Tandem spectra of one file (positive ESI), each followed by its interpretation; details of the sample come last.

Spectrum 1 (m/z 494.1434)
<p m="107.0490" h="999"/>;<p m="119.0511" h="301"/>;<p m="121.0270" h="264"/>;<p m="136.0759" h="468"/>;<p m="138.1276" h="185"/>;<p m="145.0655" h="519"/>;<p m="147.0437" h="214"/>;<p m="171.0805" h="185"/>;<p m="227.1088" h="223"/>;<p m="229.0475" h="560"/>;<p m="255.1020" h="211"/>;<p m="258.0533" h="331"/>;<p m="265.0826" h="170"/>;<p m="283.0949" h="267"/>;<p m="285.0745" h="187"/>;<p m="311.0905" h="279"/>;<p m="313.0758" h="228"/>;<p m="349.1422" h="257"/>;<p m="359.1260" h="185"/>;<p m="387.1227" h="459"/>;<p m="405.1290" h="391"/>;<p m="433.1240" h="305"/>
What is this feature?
Small ions: 138.1276 C9H16N+, 136.0759 C8H10NO+, 107.0490 C7H7O+. Commonly read as 136.0759 (tyrosine immonium), though other structures fit. No formula scored well. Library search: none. Retention 224 s.

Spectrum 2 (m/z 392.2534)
<p m="86.0965" h="140"/> = C5H12N+;<p m="120.0804" h="117"/> = C8H10N+;<p m="132.1016" h="29"/>;<p m="186.2205" h="37"/>;<p m="199.1800" h="60"/> = C11H23N2O+ (C10H11NO3 lost);<p m="227.1745" h="108"/> = C12H23N2O2+ (C9H11NO2 lost);<p m="233.1647" h="771"/> = C14H21N2O+ (C7H13NO3 lost);<p m="261.1595" h="999"/> = C15H21N2O2+ (C6H13NO2 lost);<p m="279.1375" h="25"/>;<p m="279.1700" h="173"/> = C15H23N2O3+ (C6H11NO lost);<p m="392.2529" h="268"/> = C21H34N3O4+ precursor
What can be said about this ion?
Tentatively Phe-Ile-Leu, CCC(C)C(NC(=O)C(N)Cc1ccccc1)C(=O)NC(CC(C)C)C(=O)O or a related isomer (C21H33N3O4, [M+H]+). Likely class: Polypeptides. Confidence 0.53. Retention 225 s.

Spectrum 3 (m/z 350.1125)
<p m="102.0902" h="74"/>;<p m="120.0445" h="184"/> = C7H6NO+;<p m="130.0643" h="124"/> = C9H8N+;<p m="142.0878" h="63"/>;<p m="147.0571" h="256"/>;<p m="158.0598" h="105"/> = C10H8NO+ (C9H8N2O3 lost);<p m="171.0671" h="41"/> = C11H9NO+•;<p m="173.0710" h="80"/> = C10H9N2O+ (C9H7NO3 lost);<p m="199.0506" h="57"/> = C11H7N2O2+ (C8H9NO2 lost);<p m="204.0651" h="339"/> = C11H10NO3+ (C8H6N2O lost);<p m="205.0585" h="64"/>;<p m="217.0627" h="91"/>;<p m="219.1145" h="60"/>;<p m="221.0886" h="43"/>;<p m="221.1097" h="86"/>;<p m="286.0979" h="104"/> = C18H12N3O+ (CH2O2 + H2O lost);<p m="288.1073" h="92"/>;<p m="304.1057" h="97"/>;<p m="329.0604" h="40"/>;<p m="329.1655" h="52"/>;<p m="332.1020" h="181"/> = C19H14N3O3+ (H2O lost);<p m="350.1128" h="999"/> = C19H16N3O4+ precursor
What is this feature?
Ion C19H16N3O4+, likely [M+H]+ of C19H15N3O4; structure open. Confidence 0.73. Retention 225 s.
Structure candidates for C19H15N3O4 [M+H]+, most likely first: O=C(O)C(Cc1c[nH]c2ccccc12)n1c(=O)[nH]c2ccccc2c1=O, p=0.19; O=C(CCn1cnc2ccccc2c1=O)Nc1ccc2c(c1)COC2=O, p=0.12; O=C1c2ccccc2C(=O)N1CC(O)Cn1cnc2ccccc2c1=O, p=0.06; none of these, p=0.63

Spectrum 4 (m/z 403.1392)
<p m="44.0489" h="55"/> = C2H6N+;<p m="137.0616" h="72"/>;<p m="147.0542" h="99"/> = C8H7N2O+;<p m="169.0482" h="32"/>;<p m="199.0875" h="30"/>;<p m="217.0619" h="21"/>;<p m="234.1121" h="52"/>;<p m="242.9890" h="82"/>;<p m="246.0589" h="28"/>;<p m="257.0925" h="999"/> = C14H13N2O3+ (C8H6N2O lost);<p m="309.0896" h="38"/>;<p m="332.1010" h="107"/> = C19H14N3O3+ (C3H5NO lost);<p m="357.2033" h="39"/>;<p m="385.1272" h="47"/> = C22H17N4O3+ (H2O lost);<p m="386.2515" h="24"/>;<p m="403.1379" h="427"/> = C22H19N4O4+ precursor
Identity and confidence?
Ion C22H19N4O4+, likely [M+H]+ of C22H18N4O4; structure open. Confidence 0.84. Retention 225 s.
Structure candidates for C22H18N4O4 [M+H]+, most likely first: Tryptoquivaline F, CC1NC2N(C1=O)c1ccccc1C21CC(n2cnc3ccccc3c2=O)C(=O)O1, p=0.07; chaetominine, CC1C(=O)N2c3ccccc3C3(O)CC(n4cnc5ccccc5c4=O)C(=O)N1C23, p=0.04; none of these, p=0.89

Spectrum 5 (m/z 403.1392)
<p m="85.0766" h="65"/> = C4H9N2+;<p m="90.9613" h="42"/>;<p m="126.0554" h="59"/> = C6H8NO2+;<p m="147.0534" h="58"/>;<p m="161.1395" h="33"/>;<p m="171.0762" h="20"/>;<p m="212.1005" h="26"/>;<p m="213.0990" h="102"/>;<p m="229.0961" h="395"/> = C13H13N2O2+ (C9H6N2O2 lost);<p m="232.0965" h="53"/> = C13H14NO3+ (C9H5N3O lost);<p m="234.1140" h="95"/>;<p m="239.0807" h="63"/> = C14H11N2O2+ (C8H8N2O2 lost);<p m="257.0924" h="999"/> = C14H13N2O3+ (C8H6N2O lost);<p m="257.8031" h="32"/>;<p m="262.1721" h="22"/>;<p m="266.0872" h="43"/>;<p m="269.1516" h="41"/>;<p m="277.1196" h="36"/>;<p m="299.1390" h="25"/>;<p m="341.1426" h="35"/>;<p m="385.1276" h="52"/> = C22H17N4O3+ (H2O lost);<p m="403.1406" h="50"/> = C22H19N4O4+ precursor
Best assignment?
Ion C22H19N4O4+, likely [M+H]+ of C22H18N4O4; structure open. Confidence 0.89. Retention 225 s.
Structure candidates, most likely first: Tryptoquivaline F, CC1NC2N(C1=O)c1ccccc1C21CC(n2cnc3ccccc3c2=O)C(=O)O1 as [M+H]+, p=0.18; chaetominine, CC1C(=O)N2c3ccccc3C3(O)CC(n4cnc5ccccc5c4=O)C(=O)N1C23 as [M+H]+, p=0.18; Fumigatoside F, CC1NC2N(C1=O)c1ccccc1C2(O)CC(C(=O)O)n1cnc2ccccc2c1=O as [M+H-H2O]+, p=0.08; none of these, p=0.56

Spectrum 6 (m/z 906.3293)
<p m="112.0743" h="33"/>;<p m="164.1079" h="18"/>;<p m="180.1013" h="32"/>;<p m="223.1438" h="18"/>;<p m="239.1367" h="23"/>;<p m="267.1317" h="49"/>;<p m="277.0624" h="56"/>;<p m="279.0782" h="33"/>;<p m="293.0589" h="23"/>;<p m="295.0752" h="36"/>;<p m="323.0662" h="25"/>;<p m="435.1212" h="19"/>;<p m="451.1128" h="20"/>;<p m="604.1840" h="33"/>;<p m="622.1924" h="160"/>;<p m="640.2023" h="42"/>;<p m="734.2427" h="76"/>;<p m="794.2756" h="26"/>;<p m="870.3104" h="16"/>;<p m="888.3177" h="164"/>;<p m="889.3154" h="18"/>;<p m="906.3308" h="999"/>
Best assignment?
Neutral losses: H2O to 888.3177, 2 H2O to 870.3104. No formula scored well. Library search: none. Retention 226 s.

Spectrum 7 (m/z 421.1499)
<p m="120.0406" h="32"/>;<p m="147.0544" h="150"/> = C8H7N2O+;<p m="169.0747" h="60"/>;<p m="171.0940" h="21"/>;<p m="183.0915" h="29"/>;<p m="185.1085" h="33"/>;<p m="187.0844" h="33"/>;<p m="192.0620" h="30"/>;<p m="199.0495" h="21"/>;<p m="199.0848" h="34"/>;<p m="205.0581" h="38"/>;<p m="211.0865" h="21"/>;<p m="213.1011" h="45"/> = C13H13N2O+;<p m="217.0623" h="40"/>;<p m="221.1089" h="24"/>;<p m="229.0962" h="581"/> = C13H13N2O2+ (C9H8N2O3 lost);<p m="257.0922" h="999"/> = C14H13N2O3+ (C8H8N2O2 lost);<p m="286.0987" h="54"/>;<p m="332.1052" h="22"/>;<p m="341.1425" h="21"/>
Annotation?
Tentatively Fumigatoside F, CC1NC2N(C1=O)c1ccccc1C2(O)CC(C(=O)O)n1cnc2ccccc2c1=O (C22H20N4O5, [M+H]+). Likely class: Diazanaphthalenes. Confidence 0.66. Retention 226 s.
Structure candidates for C22H20N4O5 [M+H]+, most likely first: Fumigatoside F, CC1NC2N(C1=O)c1ccccc1C2(O)CC(C(=O)O)n1cnc2ccccc2c1=O, p=0.66; none of these, p=0.34

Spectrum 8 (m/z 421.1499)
<p m="70.0643" h="49"/> = C4H8N+;<p m="99.0550" h="45"/> = C4H7N2O+;<p m="140.0469" h="53"/>;<p m="144.0426" h="46"/>;<p m="144.0802" h="39"/>;<p m="145.0765" h="61"/> = C9H9N2+;<p m="147.0542" h="255"/> = C8H7N2O+ (*n1cnc2ccccc2c1=O);<p m="157.0762" h="49"/> = C10H9N2+;<p m="159.0926" h="70"/>;<p m="167.0584" h="108"/> = C8H9NO3+•;<p m="168.0794" h="124"/>;<p m="169.0757" h="999"/> = C11H9N2+;<p m="171.0543" h="43"/> = C10H7N2O+;<p m="171.0901" h="141"/>;<p m="173.0706" h="73"/> = C10H9N2O+;<p m="183.0916" h="538"/> = C12H11N2+;<p m="184.0981" h="56"/>;<p m="185.1082" h="156"/>;<p m="211.0857" h="508"/> = C13H11N2O+;<p m="213.0994" h="54"/>;<p m="229.0974" h="727"/> = C13H13N2O2+ (C9H8N2O3 lost);<p m="286.0969" h="92"/> = C18H12N3O+ (C4H9NO4 lost)
Best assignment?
Likely Fumigatoside F, CC1NC2N(C1=O)c1ccccc1C2(O)CC(C(=O)O)n1cnc2ccccc2c1=O (C22H20N4O5, [M+H]+). Confidence 0.73. Retention 226 s.
Structure candidates for C22H20N4O5 [M+H]+, most likely first: Fumigatoside F, CC1NC2N(C1=O)c1ccccc1C2(O)CC(C(=O)O)n1cnc2ccccc2c1=O, p=0.73; none of these, p=0.27

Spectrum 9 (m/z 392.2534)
<p m="57.0710" h="21"/>;<p m="86.0958" h="70"/> = C5H12N+;<p m="120.0798" h="171"/> = C8H10N+;<p m="132.1010" h="87"/> = C6H14NO2+;<p m="199.1804" h="51"/> = C11H23N2O+ (C10H11NO3 lost);<p m="227.1755" h="114"/> = C12H23N2O2+ (C9H11NO2 lost);<p m="233.0959" h="37"/>;<p m="233.1655" h="624"/> = C14H21N2O+ (C7H13NO3 lost);<p m="234.1650" h="40"/>;<p m="261.1594" h="999"/> = C15H21N2O2+ (C6H13NO2 lost);<p m="262.1607" h="22"/>;<p m="275.1724" h="30"/>;<p m="279.1704" h="213"/> = C15H23N2O3+ (C6H11NO lost);<p m="338.1170" h="24"/>;<p m="364.1648" h="33"/>;<p m="374.2482" h="27"/>;<p m="392.2547" h="287"/> = C21H34N3O4+ precursor
What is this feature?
Tentatively Phe-Ile-Leu, CCC(C)C(NC(=O)C(N)Cc1ccccc1)C(=O)NC(CC(C)C)C(=O)O or a related isomer (C21H33N3O4, [M+H]+). Likely class: Polypeptides. Confidence 0.53. Retention 226 s.

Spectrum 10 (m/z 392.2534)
<p m="86.0965" h="999"/> = C5H12N+;<p m="120.0805" h="701"/> = C8H10N+;<p m="132.1018" h="31"/>;<p m="167.0802" h="38"/>;<p m="186.2209" h="51"/> = C12H28N+;<p m="199.1810" h="95"/> = C11H23N2O+ (C10H11NO3 lost);<p m="233.1640" h="564"/> = C14H21N2O+ (C7H13NO3 lost);<p m="260.0675" h="24"/>;<p m="261.1602" h="92"/> = C15H21N2O2+ (C6H13NO2 lost);<p m="279.1695" h="264"/> = C15H23N2O3+ (C6H11NO lost);<p m="287.1272" h="34"/>;<p m="375.1040" h="27"/>
What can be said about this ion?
Tentatively Leu-Leu-Phe, CC(C)CC(N)C(=O)NC(CC(C)C)C(=O)NC(Cc1ccccc1)C(=O)O or a related isomer (C21H33N3O4, [M+H]+). Likely class: Polypeptides. Confidence 0.52. Retention 227 s.
Structure candidates for C21H33N3O4 [M+H]+, most likely first: Leu-Leu-Phe, CC(C)CC(N)C(=O)NC(CC(C)C)C(=O)NC(Cc1ccccc1)C(=O)O, p=0.20; Ile-Leu-Phe, CCC(C)C(N)C(=O)NC(CC(C)C)C(=O)NC(Cc1ccccc1)C(=O)O, p=0.05; Leu-Ile-Phe, CCC(C)C(NC(=O)C(N)CC(C)C)C(=O)NC(Cc1ccccc1)C(=O)O, p=0.05; Ile-Ile-Phe, CCC(C)C(N)C(=O)NC(C(=O)NC(Cc1ccccc1)C(=O)O)C(C)CC, p=0.04; none of these, p=0.66

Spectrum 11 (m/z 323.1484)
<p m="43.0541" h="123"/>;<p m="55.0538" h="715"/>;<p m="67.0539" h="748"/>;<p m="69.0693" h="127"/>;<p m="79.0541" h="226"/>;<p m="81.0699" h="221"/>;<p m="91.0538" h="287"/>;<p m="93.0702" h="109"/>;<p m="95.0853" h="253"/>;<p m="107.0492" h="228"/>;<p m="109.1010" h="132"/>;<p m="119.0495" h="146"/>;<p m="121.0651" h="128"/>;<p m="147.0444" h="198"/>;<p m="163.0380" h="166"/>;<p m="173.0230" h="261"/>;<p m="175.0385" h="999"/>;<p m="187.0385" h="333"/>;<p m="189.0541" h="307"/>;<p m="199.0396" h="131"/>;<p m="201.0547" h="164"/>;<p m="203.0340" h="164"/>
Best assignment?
Reads as metal adduct ion. Confidence 0.61. Retention 227 s.

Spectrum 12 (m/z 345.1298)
<p m="97.0665" h="8"/>;<p m="160.1351" h="10"/>;<p m="187.1503" h="11"/>;<p m="211.1458" h="8"/>;<p m="283.1303" h="36"/> = C16H20NaO3+ (CH2O3 lost);<p m="291.0763" h="8"/>;<p m="308.1179" h="9"/>;<p m="309.0860" h="71"/>;<p m="309.1024" h="25"/>;<p m="309.1696" h="9"/>;<p m="327.0964" h="177"/>;<p m="327.1206" h="316"/> = C17H20NaO5+ (H2O lost);<p m="345.1302" h="999"/> = C17H22NaO6+ precursor
Which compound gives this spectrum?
Tentative composition C17H22NaO6+. A better scan would help confirm this. Confidence 0.79. Retention 228 s.

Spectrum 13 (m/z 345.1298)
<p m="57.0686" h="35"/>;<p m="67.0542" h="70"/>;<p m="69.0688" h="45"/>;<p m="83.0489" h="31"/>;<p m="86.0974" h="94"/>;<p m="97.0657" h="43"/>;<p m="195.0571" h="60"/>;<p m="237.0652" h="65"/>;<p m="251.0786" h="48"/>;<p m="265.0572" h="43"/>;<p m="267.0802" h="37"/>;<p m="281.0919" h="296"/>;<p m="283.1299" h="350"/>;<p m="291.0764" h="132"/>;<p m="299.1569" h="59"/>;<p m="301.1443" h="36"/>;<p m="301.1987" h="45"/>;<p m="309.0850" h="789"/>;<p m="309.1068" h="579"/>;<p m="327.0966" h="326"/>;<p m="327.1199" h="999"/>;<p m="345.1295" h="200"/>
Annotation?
Tentative composition C17H22NaO6+. Retention 228 s.

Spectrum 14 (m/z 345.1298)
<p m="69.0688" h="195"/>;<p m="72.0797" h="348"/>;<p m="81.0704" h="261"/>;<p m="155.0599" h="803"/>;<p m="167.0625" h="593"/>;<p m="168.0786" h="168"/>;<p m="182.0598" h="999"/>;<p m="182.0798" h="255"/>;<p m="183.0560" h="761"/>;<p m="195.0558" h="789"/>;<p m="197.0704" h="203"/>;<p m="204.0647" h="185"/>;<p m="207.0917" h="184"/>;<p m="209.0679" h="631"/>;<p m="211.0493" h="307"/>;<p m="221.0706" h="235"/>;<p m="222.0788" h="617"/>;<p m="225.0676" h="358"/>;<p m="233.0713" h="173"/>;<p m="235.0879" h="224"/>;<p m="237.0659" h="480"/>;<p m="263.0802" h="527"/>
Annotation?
Small ions: 81.0704 C6H9+. No formula scored well. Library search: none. Retention 228 s.

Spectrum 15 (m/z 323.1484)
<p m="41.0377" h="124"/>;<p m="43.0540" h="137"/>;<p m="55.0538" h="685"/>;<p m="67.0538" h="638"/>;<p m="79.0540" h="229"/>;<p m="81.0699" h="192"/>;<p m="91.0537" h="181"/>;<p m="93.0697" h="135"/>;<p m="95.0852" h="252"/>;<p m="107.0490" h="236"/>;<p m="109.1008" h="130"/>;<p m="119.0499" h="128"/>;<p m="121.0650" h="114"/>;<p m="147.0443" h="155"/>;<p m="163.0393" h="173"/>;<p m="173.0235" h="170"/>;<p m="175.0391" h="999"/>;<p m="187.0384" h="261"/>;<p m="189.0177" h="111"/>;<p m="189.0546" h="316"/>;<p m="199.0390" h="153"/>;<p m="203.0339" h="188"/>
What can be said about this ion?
Reads as metal adduct ion. Confidence 0.61. Retention 230 s.

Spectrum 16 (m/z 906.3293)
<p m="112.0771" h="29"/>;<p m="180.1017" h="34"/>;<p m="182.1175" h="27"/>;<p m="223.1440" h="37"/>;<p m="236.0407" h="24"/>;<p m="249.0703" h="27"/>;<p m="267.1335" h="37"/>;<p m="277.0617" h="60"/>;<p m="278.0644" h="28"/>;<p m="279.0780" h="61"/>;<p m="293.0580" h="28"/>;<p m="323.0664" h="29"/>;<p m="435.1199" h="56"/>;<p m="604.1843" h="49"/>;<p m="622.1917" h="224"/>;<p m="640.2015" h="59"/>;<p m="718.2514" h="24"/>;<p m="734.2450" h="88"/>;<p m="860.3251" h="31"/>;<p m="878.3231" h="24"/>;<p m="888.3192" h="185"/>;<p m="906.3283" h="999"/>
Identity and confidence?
Neutral losses: H2O to 888.3192, CH2O2 to 860.3251. No formula scored well. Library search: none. Retention 230 s.

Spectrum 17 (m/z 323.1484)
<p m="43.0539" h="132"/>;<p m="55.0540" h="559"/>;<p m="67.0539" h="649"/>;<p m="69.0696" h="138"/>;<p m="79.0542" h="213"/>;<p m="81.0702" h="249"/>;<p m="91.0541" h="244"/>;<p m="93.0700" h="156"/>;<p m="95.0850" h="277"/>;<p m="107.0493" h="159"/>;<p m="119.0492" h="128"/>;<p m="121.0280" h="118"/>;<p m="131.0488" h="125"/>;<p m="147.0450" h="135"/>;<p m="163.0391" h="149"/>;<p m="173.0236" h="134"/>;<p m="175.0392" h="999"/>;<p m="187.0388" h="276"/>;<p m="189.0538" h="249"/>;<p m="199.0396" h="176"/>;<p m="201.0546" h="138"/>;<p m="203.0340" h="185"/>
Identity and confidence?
Reads as metal adduct ion. Confidence 0.61. Retention 231 s.

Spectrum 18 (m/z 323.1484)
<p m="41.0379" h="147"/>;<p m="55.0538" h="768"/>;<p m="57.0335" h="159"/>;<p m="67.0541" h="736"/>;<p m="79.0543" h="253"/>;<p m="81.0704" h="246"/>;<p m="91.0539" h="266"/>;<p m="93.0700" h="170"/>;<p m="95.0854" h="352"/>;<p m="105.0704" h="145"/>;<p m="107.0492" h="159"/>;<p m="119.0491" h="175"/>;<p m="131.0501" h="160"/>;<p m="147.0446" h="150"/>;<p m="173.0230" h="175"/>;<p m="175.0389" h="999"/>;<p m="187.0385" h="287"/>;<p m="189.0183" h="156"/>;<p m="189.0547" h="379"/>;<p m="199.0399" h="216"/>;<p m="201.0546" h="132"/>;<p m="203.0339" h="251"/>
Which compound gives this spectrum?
Reads as metal adduct ion. Confidence 0.61. Retention 232 s.

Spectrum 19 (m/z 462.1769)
<p m="144.0808" h="46"/> = C10H10N+;<p m="154.0653" h="40"/> = C11H8N+;<p m="169.0751" h="57"/> = C11H9N2+;<p m="171.0916" h="999"/> = C11H11N2+;<p m="199.0864" h="219"/> = C12H11N2O+;<p m="228.0761" h="114"/> = C12H10N3O2+;<p m="228.1121" h="30"/>
Best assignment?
Tentative composition C24H24N5O5+. Likely class: Diazanaphthalenes. Confidence 0.89. Retention 236 s.

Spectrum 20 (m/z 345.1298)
<p m="44.0489" h="35"/>;<p m="57.0321" h="32"/>;<p m="57.0680" h="33"/>;<p m="67.0535" h="102"/> = C5H7+;<p m="105.0701" h="39"/>;<p m="107.0849" h="41"/> = C8H11+;<p m="118.0871" h="30"/>;<p m="121.1007" h="55"/> = C9H13+;<p m="132.1020" h="90"/>;<p m="139.1114" h="26"/>;<p m="160.1307" h="35"/>;<p m="163.1469" h="32"/>;<p m="189.1647" h="32"/>;<p m="192.1047" h="36"/>;<p m="273.1825" h="36"/>;<p m="279.0733" h="27"/>;<p m="281.0917" h="61"/>;<p m="291.0710" h="27"/>;<p m="309.0852" h="309"/>;<p m="327.0979" h="131"/>;<p m="327.1199" h="999"/> = C17H20NaO5+ (H2O lost);<p m="345.1312" h="105"/> = C17H22NaO6+ precursor
Best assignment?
Tentative composition C17H22NaO6+. Confidence 0.80. Retention 237 s.

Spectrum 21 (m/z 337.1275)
<p m="81.0699" h="96"/> = C6H9+;<p m="136.0754" h="69"/>;<p m="175.0396" h="75"/> = C10H7O3+ (C7H14O4 lost);<p m="177.0545" h="50"/> = C10H9O3+ (C7H12O4 lost);<p m="187.0405" h="45"/>;<p m="189.0181" h="179"/>;<p m="189.0552" h="67"/> = C11H9O3+ (C6H12O4 lost);<p m="199.0385" h="88"/>;<p m="203.0340" h="49"/> = C11H7O4+ (C6H14O3 lost);<p m="217.0497" h="94"/> = C12H9O4+ (C5H12O3 lost);<p m="228.1012" h="45"/>;<p m="229.0475" h="42"/>;<p m="245.1163" h="40"/> = C15H17O3+ (C2H4O4 lost);<p m="255.0999" h="371"/>;<p m="257.1191" h="61"/>;<p m="273.1109" h="285"/> = C16H17O4+ (CH2O2 + H2O lost);<p m="283.0959" h="639"/> = C17H15O4+ (3 H2O lost);<p m="301.1069" h="999"/> = C17H17O5+ (2 H2O lost);<p m="302.1092" h="36"/>;<p m="319.1170" h="525"/> = C17H19O6+ (H2O lost);<p m="320.1173" h="43"/>;<p m="337.1245" h="61"/> = C17H21O7+ precursor
Best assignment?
Ion C17H21O7+, likely [M+H]+ of C17H20O7; structure open. Confidence 0.85. Retention 238 s.

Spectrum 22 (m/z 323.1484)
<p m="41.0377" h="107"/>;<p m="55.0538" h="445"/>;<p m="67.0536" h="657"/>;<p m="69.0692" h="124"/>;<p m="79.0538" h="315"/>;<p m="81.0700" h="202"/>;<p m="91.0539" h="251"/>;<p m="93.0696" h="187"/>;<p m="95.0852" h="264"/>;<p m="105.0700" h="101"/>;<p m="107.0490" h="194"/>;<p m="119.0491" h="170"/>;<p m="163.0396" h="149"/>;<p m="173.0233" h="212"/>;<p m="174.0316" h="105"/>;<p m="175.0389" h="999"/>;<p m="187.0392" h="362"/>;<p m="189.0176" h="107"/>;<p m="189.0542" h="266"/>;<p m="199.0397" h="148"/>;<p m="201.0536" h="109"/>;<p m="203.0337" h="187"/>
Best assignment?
Reads as metal adduct ion. Confidence 0.61. Retention 239 s.

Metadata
Sample origin: Penicillium atrosanguineum
Acquired on: 6545 Q-TOF LC/MS
Study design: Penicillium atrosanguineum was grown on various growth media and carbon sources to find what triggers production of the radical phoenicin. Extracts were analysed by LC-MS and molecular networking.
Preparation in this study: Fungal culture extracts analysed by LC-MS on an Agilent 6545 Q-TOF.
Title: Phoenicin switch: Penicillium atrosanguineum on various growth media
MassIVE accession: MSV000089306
